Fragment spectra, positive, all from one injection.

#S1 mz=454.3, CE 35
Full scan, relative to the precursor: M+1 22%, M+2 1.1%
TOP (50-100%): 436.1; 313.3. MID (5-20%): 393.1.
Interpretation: Tentative composition C21H45NO7P+. This scan alone may not settle the call. tR 40.0 min.

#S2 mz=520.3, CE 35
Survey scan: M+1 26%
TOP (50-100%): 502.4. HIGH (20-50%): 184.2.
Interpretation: Tentative composition C26H51NO7P+. This scan alone may not settle the call. tR 39.7 min.

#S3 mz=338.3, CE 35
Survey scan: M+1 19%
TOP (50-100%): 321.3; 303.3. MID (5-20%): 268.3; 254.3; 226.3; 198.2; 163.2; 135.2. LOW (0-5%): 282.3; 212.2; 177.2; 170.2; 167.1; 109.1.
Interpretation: Ion formula C22H44NO+; adduct and structure open. This scan alone may not settle the call. tR 40.8 min.

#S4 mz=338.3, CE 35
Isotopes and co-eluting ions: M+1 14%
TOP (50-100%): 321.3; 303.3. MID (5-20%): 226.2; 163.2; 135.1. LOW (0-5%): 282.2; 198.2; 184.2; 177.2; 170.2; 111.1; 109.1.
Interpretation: Ion formula C22H44NO+; adduct and structure open. This scan alone may not settle the call. tR 40.7 min.

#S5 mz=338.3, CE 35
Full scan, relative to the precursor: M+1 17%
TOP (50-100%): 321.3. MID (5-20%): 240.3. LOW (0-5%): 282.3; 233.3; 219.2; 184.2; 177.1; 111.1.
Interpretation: Ion formula C22H44NO+; adduct and structure open. This scan alone may not settle the call. tR 40.8 min.

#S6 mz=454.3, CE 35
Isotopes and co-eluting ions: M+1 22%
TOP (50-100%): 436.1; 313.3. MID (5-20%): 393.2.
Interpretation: Tentative composition C21H45NO7P+. This scan alone may not settle the call. tR 39.9 min.

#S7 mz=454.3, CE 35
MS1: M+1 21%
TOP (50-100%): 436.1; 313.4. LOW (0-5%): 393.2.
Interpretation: Tentative composition C21H45NO7P+. This scan alone may not settle the call. tR 40.1 min.

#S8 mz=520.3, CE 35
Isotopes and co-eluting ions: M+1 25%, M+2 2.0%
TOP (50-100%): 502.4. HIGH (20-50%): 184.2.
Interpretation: Tentative composition C26H51NO7P+. This scan alone may not settle the call. tR 39.8 min.

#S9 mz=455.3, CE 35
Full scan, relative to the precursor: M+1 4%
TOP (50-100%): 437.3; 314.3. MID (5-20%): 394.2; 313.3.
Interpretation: Tentative composition C21H45NO7P+. What was isolated is the M+1 isotope of that ion. tR 39.9 min.

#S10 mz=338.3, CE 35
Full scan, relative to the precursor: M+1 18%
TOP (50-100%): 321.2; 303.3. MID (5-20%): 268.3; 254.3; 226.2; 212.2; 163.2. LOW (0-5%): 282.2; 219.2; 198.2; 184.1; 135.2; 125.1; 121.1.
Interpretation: Ion formula C22H44NO+; adduct and structure open. This scan alone may not settle the call. tR 40.7 min.

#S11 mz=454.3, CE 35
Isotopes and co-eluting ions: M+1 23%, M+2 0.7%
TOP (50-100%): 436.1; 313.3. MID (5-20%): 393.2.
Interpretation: Tentative composition C21H45NO7P+. This scan alone may not settle the call. tR 40.0 min.

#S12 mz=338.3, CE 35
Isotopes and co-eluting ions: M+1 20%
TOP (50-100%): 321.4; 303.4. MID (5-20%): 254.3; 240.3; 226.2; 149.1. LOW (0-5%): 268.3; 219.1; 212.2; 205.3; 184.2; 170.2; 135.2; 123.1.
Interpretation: Ion formula C22H44NO+; adduct and structure open. This scan alone may not settle the call. tR 40.6 min.

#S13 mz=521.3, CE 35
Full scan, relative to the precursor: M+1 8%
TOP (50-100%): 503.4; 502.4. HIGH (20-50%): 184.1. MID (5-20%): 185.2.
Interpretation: Tentative composition C26H51NO7P+. What was isolated is the M+1 isotope of that ion. tR 39.6 min.

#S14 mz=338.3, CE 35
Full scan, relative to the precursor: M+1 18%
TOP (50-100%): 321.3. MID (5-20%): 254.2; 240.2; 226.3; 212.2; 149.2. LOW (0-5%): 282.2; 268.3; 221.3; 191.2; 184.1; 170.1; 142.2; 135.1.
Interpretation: Ion formula C22H44NO+; adduct and structure open. This scan alone may not settle the call. tR 40.7 min.

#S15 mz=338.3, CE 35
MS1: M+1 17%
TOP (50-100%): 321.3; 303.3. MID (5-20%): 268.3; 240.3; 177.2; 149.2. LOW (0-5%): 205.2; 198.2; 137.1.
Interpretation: Ion formula C22H44NO+; adduct and structure open. This scan alone may not settle the call. tR 40.8 min.

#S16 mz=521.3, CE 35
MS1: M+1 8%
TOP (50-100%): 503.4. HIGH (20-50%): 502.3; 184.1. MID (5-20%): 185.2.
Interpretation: Tentative composition C26H51NO7P+. What was isolated is the M+1 isotope of that ion. tR 39.7 min.

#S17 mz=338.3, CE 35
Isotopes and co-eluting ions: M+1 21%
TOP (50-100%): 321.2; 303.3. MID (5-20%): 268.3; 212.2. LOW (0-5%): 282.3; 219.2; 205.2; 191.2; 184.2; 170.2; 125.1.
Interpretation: Tentative composition C22H44NO+. This scan alone may not settle the call. tR 40.9 min.

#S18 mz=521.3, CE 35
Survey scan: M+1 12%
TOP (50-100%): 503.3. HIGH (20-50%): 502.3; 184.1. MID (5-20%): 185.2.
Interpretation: Tentative composition C26H51NO7P+. What was isolated is the M+1 isotope of that ion. tR 39.7 min.

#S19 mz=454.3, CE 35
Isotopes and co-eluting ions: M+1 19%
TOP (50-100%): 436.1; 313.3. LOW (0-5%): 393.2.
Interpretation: Tentative composition C21H45NO7P+. This scan alone may not settle the call. tR 40.1 min.

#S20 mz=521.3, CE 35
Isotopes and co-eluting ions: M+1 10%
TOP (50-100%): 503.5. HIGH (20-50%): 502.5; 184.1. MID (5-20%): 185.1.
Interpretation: Tentative composition C26H51NO7P+. What was isolated is the M+1 isotope of that ion. tR 39.7 min.

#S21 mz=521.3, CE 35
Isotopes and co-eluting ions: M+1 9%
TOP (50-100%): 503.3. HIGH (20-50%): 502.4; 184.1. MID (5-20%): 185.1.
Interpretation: Tentative composition C26H51NO7P+. What was isolated is the M+1 isotope of that ion. tR 39.8 min.

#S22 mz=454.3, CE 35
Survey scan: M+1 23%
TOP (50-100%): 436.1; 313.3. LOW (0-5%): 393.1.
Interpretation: Tentative composition C21H45NO7P+. This scan alone may not settle the call. tR 39.9 min.

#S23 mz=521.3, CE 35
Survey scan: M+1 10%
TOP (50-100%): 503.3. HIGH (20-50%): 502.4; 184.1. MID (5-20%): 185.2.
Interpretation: Tentative composition C26H51NO7P+. What was isolated is the M+1 isotope of that ion. tR 39.6 min.

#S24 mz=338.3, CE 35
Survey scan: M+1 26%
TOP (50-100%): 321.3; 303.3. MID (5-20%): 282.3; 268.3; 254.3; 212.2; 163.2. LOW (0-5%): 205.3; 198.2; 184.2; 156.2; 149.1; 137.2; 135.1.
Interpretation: Ion formula C22H44NO+; adduct and structure open. This scan alone may not settle the call. tR 40.8 min.

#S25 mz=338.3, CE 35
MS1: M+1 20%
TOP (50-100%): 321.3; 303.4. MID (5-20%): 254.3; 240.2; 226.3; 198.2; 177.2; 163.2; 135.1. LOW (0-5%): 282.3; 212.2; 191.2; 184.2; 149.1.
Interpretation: Ion formula C22H44NO+; adduct and structure open. This scan alone may not settle the call. tR 40.8 min.

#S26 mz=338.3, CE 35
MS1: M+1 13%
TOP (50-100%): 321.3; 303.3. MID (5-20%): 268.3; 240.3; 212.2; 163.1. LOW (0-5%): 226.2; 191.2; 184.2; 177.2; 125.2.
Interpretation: Ion formula C22H44NO+; adduct and structure open. This scan alone may not settle the call. tR 40.6 min.

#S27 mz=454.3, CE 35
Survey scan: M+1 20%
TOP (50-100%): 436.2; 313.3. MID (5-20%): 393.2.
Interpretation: Tentative composition C21H45NO7P+. This scan alone may not settle the call. tR 39.8 min.

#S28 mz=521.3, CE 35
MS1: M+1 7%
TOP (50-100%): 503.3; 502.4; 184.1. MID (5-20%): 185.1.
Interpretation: Tentative composition C26H51NO7P+. What was isolated is the M+1 isotope of that ion. tR 39.7 min.

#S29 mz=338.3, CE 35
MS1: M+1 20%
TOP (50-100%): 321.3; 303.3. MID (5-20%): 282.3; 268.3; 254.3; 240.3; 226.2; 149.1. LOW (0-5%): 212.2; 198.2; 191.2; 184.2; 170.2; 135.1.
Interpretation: Tentative composition C22H44NO+. This scan alone may not settle the call. tR 40.9 min.

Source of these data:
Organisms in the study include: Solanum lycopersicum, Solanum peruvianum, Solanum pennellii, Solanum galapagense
MS platform: LTQ-FT (Thermo Fisher Scientific)
Run details: organism: Solanum galapagense; tissue: fruit; cultivar: LA1408
Data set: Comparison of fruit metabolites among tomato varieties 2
